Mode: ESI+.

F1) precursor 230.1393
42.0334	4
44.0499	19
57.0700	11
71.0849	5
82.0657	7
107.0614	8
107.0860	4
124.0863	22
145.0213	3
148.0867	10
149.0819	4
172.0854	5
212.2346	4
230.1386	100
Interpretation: Ion formula C12H16N5+; adduct and structure open. Class: Diazines. A better scan would help confirm this. Confidence 0.98. Elutes at 108.9 min.

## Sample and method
Organism or sample type: Homo sapiens
Instrument: 6545 Q-TOF LC/MS
Dose: 2 uL injection
Data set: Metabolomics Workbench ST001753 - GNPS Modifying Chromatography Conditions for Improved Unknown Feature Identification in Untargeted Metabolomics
